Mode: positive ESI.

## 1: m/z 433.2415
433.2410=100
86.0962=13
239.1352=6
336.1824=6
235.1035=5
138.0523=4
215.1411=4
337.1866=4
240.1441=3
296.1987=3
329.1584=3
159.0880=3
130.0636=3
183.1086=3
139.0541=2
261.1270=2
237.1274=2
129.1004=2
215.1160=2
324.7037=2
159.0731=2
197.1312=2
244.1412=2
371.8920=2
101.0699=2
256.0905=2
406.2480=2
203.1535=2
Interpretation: Likely formula C20H34N4O5 ([M+Na]+, ion C20H34N4NaO5+). This ion alone may not settle the call. RT 1.5 min.

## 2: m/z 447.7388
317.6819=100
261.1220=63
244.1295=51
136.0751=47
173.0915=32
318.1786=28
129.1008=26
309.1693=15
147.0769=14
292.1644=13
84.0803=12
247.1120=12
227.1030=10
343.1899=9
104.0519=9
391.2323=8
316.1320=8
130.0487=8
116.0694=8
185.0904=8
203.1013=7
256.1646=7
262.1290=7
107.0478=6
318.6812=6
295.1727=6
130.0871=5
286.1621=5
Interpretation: By mass alone: 173.0915 C7H13N2O3+, 136.0751 C8H10NO+, 130.0487 C5H8NO3+, 84.0803 C5H10N+. No confident formula. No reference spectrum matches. RT 1.5 min.

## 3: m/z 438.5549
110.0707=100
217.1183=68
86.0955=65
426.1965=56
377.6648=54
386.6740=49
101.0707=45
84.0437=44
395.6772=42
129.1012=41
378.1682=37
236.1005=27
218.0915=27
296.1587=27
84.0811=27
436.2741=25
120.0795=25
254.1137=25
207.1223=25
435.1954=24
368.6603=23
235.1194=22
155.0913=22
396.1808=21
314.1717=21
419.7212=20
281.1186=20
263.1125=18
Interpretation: By mass alone: 129.1012 C6H13N2O+, 110.0707 C5H8N3+, 101.0707 C4H9N2O+, 86.0955 C5H12N+, 84.0437 C4H6NO+. No confident formula. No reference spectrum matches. RT 2.2 min.

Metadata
Mass spectrometer: maXis
Sample: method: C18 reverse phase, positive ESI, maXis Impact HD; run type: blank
Data set: HMP cultures full set
